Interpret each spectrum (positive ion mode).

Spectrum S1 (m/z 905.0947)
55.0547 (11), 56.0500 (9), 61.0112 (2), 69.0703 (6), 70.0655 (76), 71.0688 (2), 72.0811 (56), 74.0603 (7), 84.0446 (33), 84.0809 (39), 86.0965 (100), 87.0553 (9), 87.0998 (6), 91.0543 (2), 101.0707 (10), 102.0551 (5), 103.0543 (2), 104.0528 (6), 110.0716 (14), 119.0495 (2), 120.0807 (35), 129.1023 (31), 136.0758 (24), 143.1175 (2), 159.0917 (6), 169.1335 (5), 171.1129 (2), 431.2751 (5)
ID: Low-mass fragments fit 159.0917 C10H11N2+, 136.0758 C8H10NO+, 129.1023 C6H13N2O+, 120.0807 C8H10N+, 110.0716 C5H8N3+, 102.0551 C4H8NO2+, 101.0707 C4H9N2O+, 87.0553 C3H7N2O+, 86.0965 C5H12N+, 84.0809 C5H10N+, 84.0446 C4H6NO+, 74.0603 C3H8NO+, 72.0811 C4H10N+, 70.0655 C4H8N+, 69.0703 C5H9+, 56.0500 C3H6N+, 55.0547 C4H7+. Often a marker: 136.0758 (tyrosine immonium), 120.0807 (phenylalanine immonium), 86.0965 (leucine or isoleucine immonium); isomers are possible. Retention 279 s.

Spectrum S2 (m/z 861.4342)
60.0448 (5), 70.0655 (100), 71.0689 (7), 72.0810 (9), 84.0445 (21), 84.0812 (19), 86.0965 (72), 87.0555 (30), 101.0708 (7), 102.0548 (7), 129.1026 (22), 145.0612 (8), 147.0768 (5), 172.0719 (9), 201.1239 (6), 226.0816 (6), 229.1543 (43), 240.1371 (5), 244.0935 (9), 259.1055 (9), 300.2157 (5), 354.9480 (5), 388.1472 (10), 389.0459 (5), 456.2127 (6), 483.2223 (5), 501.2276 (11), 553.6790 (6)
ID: Low-mass fragments fit 172.0719 C6H10N3O3+, 147.0768 C5H11N2O3+, 145.0612 C5H9N2O3+, 129.1026 C6H13N2O+, 102.0548 C4H8NO2+, 101.0708 C4H9N2O+, 87.0555 C3H7N2O+, 86.0965 C5H12N+, 84.0812 C5H10N+, 84.0445 C4H6NO+, 72.0810 C4H10N+, 70.0655 C4H8N+, 60.0448 C2H6NO+. Often a marker: 86.0965 (leucine or isoleucine immonium), 84.0812 (lysine or pipecolate immonium), 84.0445 (glutamate or glutamine fragment); isomers are possible. Retention 157 s.

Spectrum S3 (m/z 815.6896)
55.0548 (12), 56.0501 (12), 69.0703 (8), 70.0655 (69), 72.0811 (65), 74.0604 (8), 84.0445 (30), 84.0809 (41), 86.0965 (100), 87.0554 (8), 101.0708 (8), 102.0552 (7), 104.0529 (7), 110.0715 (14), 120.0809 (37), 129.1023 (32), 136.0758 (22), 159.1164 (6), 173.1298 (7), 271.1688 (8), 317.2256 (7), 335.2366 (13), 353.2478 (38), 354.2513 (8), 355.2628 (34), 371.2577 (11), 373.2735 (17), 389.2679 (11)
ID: Low-mass fragments fit 159.1164 C12H15+, 136.0758 C8H10NO+, 129.1023 C6H13N2O+, 120.0809 C8H10N+, 110.0715 C5H8N3+, 102.0552 C4H8NO2+, 101.0708 C4H9N2O+, 87.0554 C3H7N2O+, 86.0965 C5H12N+, 84.0809 C5H10N+, 84.0445 C4H6NO+, 74.0604 C3H8NO+, 72.0811 C4H10N+, 70.0655 C4H8N+, 69.0703 C5H9+, 56.0501 C3H6N+, 55.0548 C4H7+. Often a marker: 136.0758 (tyrosine immonium), 120.0809 (phenylalanine immonium), 86.0965 (leucine or isoleucine immonium); isomers are possible. Retention 277 s.

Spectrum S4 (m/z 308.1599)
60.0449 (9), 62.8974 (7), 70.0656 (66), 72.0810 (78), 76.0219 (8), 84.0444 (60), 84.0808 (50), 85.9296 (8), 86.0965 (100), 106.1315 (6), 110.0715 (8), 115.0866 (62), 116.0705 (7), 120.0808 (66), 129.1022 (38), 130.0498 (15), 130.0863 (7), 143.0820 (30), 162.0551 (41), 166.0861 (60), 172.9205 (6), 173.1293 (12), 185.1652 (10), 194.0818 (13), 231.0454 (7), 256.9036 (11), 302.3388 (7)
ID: Likely formula C13H23N3O4 ([M+Na]+, ion C13H23N3NaO4+). Confidence 0.75. Retention 91 s.
Annotated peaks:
m/z 60.0449 C2H6NO+
m/z 70.0656 C4H8N+
m/z 72.0810 C4H10N+
m/z 84.0444 C4H6NO+
m/z 84.0808 C5H10N+
m/z 86.0965 C5H12N+
m/z 110.0715 C5H8N3+
m/z 115.0866 C5H11N2O+
m/z 116.0705 C5H10NO2+
m/z 120.0808 C8H10N+
m/z 129.1022 C6H13N2O+
m/z 130.0498 C5H8NO3+
m/z 130.0863 C6H12NO2+
m/z 143.0820 C6H11N2O2+
m/z 162.0551 C9H8NO2+
m/z 166.0861 C9H12NO2+
m/z 185.1652 C10H21N2O+
m/z 194.0818 C10H12NO3+

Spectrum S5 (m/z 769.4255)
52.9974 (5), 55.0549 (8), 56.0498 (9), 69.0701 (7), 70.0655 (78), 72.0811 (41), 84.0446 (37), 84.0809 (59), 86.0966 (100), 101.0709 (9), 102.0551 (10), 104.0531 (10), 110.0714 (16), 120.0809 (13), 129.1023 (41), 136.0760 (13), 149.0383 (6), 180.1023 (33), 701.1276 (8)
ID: Low-mass fragments fit 136.0760 C8H10NO+, 129.1023 C6H13N2O+, 120.0809 C8H10N+, 110.0714 C5H8N3+, 102.0551 C4H8NO2+, 101.0709 C4H9N2O+, 86.0966 C5H12N+, 84.0809 C5H10N+, 84.0446 C4H6NO+, 72.0811 C4H10N+, 70.0655 C4H8N+, 69.0701 C5H9+, 56.0498 C3H6N+, 55.0549 C4H7+. Often a marker: 110.0714 (histidine immonium), 86.0966 (leucine or isoleucine immonium), 84.0809 (lysine or pipecolate immonium); isomers are possible. Retention 258 s.

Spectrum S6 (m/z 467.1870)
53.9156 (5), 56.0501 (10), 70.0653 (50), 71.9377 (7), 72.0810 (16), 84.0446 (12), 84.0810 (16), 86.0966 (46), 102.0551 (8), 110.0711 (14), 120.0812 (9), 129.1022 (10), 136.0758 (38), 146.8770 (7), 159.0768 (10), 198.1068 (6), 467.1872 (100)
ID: Low-mass fragments fit 159.0768 C6H11N2O3+, 136.0758 C8H10NO+, 129.1022 C6H13N2O+, 120.0812 C8H10N+, 110.0711 C5H8N3+, 102.0551 C4H8NO2+, 86.0966 C5H12N+, 84.0810 C5H10N+, 84.0446 C4H6NO+, 72.0810 C4H10N+, 70.0653 C4H8N+, 56.0501 C3H6N+. Often a marker: 136.0758 (tyrosine immonium), 120.0812 (phenylalanine immonium), 110.0711 (histidine immonium); isomers are possible. Retention 92 s.

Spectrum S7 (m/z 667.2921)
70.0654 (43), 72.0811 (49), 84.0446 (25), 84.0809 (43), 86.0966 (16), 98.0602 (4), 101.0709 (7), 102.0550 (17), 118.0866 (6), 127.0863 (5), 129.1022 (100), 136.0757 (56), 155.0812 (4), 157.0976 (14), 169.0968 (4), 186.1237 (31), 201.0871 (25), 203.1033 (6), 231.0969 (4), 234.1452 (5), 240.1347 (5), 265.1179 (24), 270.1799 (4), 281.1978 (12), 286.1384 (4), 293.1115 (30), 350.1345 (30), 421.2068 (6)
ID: Likely formula C29H42N6O12 ([M+H]+, ion C29H43N6O12+). Confidence 0.89. Retention 130 s.
Possible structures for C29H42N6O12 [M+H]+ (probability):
CC(NC(=O)C(CCC(=O)O)NC(=O)C(NC(=O)CNC(=O)C(CCC(=O)O)NC(=O)C(N)Cc1ccc(O)cc1)C(C)C)C(=O)O (in silico): 0.18
not listed: 0.82
Annotated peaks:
m/z 70.0654 C4H8N+
m/z 72.0811 C4H10N+
m/z 84.0446 C4H6NO+
m/z 84.0809 C5H10N+
m/z 86.0966 C5H12N+
m/z 98.0602 C5H8NO+
m/z 101.0709 C4H9N2O+
m/z 102.0550 C4H8NO2+
m/z 118.0866 C5H12NO2+
m/z 127.0863 C6H11N2O+
m/z 129.1022 C6H13N2O+
m/z 136.0757 C8H10NO+
m/z 155.0812 C7H11N2O2+
m/z 157.0976 C7H13N2O2+
m/z 169.0968 C8H13N2O2+
m/z 186.1237 C8H16N3O2+
m/z 201.0871 C8H13N2O4+
m/z 231.0969 C9H15N2O5+
m/z 234.1452 C9H20N3O4+
m/z 240.1347 C11H18N3O3+
m/z 265.1179 C13H17N2O4+
m/z 281.1978 C14H25N4O2+
m/z 350.1345 C16H20N3O6+

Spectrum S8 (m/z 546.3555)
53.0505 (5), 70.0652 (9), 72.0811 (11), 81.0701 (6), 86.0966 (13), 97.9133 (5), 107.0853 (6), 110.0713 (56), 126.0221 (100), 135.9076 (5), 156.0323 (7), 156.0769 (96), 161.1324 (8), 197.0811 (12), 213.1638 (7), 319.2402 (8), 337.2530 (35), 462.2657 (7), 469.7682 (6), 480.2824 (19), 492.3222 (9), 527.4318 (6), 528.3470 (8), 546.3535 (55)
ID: [M+H]+ of C30H47N3O6; a weak lead is His-CA, CC(CCC(=O)NC(Cc1cnc[nH]1)C(=O)O)C1CCC2C3C(O)CC4CC(O)CCC4(C)C3CC(O)C12C or something close to it. Confidence 0.63. Retention 239 s.
Annotated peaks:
m/z 70.0652 C4H8N+
m/z 72.0811 C4H10N+
m/z 81.0701 C6H9+
m/z 86.0966 C5H12N+
m/z 107.0853 C8H11+
m/z 110.0713 C5H8N3+
m/z 156.0769 C6H10N3O2+
m/z 161.1324 C12H17+
m/z 197.0811 C10H13O4+
m/z 213.1638 C16H21+
m/z 337.2530 C24H33O+
m/z 492.3222 C30H42N3O3+ (3 H2O lost)
m/z 546.3535 C30H48N3O6+ (precursor)

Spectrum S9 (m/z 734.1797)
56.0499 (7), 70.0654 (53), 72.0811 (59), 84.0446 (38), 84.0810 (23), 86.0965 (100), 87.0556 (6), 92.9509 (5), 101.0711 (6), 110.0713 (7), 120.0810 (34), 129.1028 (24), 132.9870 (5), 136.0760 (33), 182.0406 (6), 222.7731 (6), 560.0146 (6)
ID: Low-mass fragments fit 136.0760 C8H10NO+, 129.1028 C6H13N2O+, 120.0810 C8H10N+, 110.0713 C5H8N3+, 101.0711 C4H9N2O+, 87.0556 C3H7N2O+, 86.0965 C5H12N+, 84.0810 C5H10N+, 84.0446 C4H6NO+, 72.0811 C4H10N+, 70.0654 C4H8N+, 56.0499 C3H6N+. Often a marker: 136.0760 (tyrosine immonium), 120.0810 (phenylalanine immonium), 86.0965 (leucine or isoleucine immonium); isomers are possible. Retention 279 s.

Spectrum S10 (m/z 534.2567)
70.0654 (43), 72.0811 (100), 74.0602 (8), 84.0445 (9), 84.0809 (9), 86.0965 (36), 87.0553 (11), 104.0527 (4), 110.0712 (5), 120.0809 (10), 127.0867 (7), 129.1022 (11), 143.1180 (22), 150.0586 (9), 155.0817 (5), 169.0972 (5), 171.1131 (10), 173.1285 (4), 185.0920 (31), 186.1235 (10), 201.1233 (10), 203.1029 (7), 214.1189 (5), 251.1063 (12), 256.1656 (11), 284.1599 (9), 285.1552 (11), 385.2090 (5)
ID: Likely formula C22H39N5O8S ([M+H]+, ion C22H40N5O8S+). A better scan would help confirm this. Confidence 0.84. Retention 168 s.
Annotated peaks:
m/z 70.0654 C4H8N+
m/z 72.0811 C4H10N+
m/z 74.0602 C3H8NO+
m/z 84.0445 C4H6NO+
m/z 84.0809 C5H10N+
m/z 86.0965 C5H12N+
m/z 87.0553 C3H7N2O+
m/z 104.0527 C4H10NS+
m/z 110.0712 C5H8N3+
m/z 120.0809 C8H10N+
m/z 127.0867 C6H11N2O+
m/z 129.1022 C6H13N2O+
m/z 143.1180 C7H15N2O+
m/z 150.0586 C5H12NO2S+
m/z 155.0817 C7H11N2O2+
m/z 169.0972 C8H13N2O2+
m/z 171.1131 C8H15N2O2+
m/z 173.1285 C8H17N2O2+
m/z 185.0920 C8H13N2O3+
m/z 186.1235 C8H16N3O2+
m/z 201.1233 C9H17N2O3+
m/z 203.1029 C8H15N2O4+
m/z 214.1189 C9H16N3O3+
m/z 256.1656 C12H22N3O3+
m/z 284.1599 C13H22N3O4+
m/z 385.2090 C17H29N4O6+

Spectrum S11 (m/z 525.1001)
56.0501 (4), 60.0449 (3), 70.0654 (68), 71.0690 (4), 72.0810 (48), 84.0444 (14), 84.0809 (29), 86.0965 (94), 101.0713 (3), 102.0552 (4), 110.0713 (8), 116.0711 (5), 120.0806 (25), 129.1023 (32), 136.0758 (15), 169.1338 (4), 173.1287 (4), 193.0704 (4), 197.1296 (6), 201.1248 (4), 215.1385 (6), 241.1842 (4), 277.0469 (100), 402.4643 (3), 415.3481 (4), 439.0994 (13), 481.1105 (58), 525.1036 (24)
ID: Neutral losses: CO2 to 481.1105, C3H2O3 to 439.0994. Low-mass fragments fit 136.0758 C8H10NO+, 129.1023 C6H13N2O+, 120.0806 C8H10N+, 110.0713 C5H8N3+, 86.0965 C5H12N+, 84.0809 C5H10N+, 84.0444 C4H6NO+, 72.0810 C4H10N+, 70.0654 C4H8N+. Often a marker: 120.0806 (phenylalanine immonium), 86.0965 (leucine or isoleucine immonium), 84.0809 (lysine or pipecolate immonium); isomers are possible. Retention 187 s.

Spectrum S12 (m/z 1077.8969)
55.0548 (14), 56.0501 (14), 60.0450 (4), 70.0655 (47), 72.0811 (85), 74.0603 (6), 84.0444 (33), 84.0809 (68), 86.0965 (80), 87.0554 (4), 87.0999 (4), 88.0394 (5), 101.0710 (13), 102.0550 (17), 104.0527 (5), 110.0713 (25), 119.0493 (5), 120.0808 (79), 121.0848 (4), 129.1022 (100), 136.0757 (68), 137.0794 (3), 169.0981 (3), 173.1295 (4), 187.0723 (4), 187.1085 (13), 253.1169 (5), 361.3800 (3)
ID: Low-mass fragments fit 136.0757 C8H10NO+, 129.1022 C6H13N2O+, 120.0808 C8H10N+, 110.0713 C5H8N3+, 102.0550 C4H8NO2+, 101.0710 C4H9N2O+, 88.0394 C3H6NO2+, 86.0965 C5H12N+, 84.0809 C5H10N+, 84.0444 C4H6NO+, 74.0603 C3H8NO+, 72.0811 C4H10N+, 70.0655 C4H8N+, 56.0501 C3H6N+, 55.0548 C4H7+. Often a marker: 136.0757 (tyrosine immonium), 120.0808 (phenylalanine immonium), 110.0713 (histidine immonium); isomers are possible. Retention 264 s.

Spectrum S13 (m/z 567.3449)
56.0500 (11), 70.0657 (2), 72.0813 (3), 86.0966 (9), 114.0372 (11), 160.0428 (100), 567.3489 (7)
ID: Low-mass fragments fit 86.0966 C5H12N+, 56.0500 C3H6N+. Retention 234 s.

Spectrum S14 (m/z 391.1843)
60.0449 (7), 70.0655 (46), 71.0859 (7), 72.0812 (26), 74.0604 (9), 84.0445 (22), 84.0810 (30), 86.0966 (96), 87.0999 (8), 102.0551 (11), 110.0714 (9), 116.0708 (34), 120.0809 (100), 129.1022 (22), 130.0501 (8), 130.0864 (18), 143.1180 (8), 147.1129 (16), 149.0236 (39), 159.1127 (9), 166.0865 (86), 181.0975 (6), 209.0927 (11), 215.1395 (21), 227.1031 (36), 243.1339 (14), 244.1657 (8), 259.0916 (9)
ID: Low-mass fragments fit 159.1127 C7H15N2O2+, 147.1129 C6H15N2O2+, 143.1180 C7H15N2O+, 130.0864 C6H12NO2+, 130.0501 C5H8NO3+, 129.1022 C6H13N2O+, 120.0809 C8H10N+, 116.0708 C5H10NO2+, 110.0714 C5H8N3+, 102.0551 C4H8NO2+, 86.0966 C5H12N+, 84.0810 C5H10N+, 84.0445 C4H6NO+, 74.0604 C3H8NO+, 72.0812 C4H10N+, 71.0859 C5H11+, 70.0655 C4H8N+, 60.0449 C2H6NO+. Often a marker: 120.0809 (phenylalanine immonium), 86.0966 (leucine or isoleucine immonium), 84.0810 (lysine or pipecolate immonium); isomers are possible. Retention 29 s.

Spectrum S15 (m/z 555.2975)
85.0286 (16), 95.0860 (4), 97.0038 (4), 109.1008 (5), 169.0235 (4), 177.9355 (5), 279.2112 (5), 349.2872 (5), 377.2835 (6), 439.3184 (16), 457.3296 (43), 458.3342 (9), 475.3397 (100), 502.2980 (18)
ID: Likely formula C27H48O8S ([M+Na]+, ion C27H48NaO8S+). Confidence 0.87. Retention 282 s.
Annotated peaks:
m/z 85.0286 C4H5O2+
m/z 109.1008 C8H13+
m/z 377.2835 C22H42NaOS+
m/z 457.3296 C27H46NaO4+ (H2O4S lost)
m/z 475.3397 C27H48NaO5+ (SO3 lost)
m/z 502.2980 C26H46O7S+•
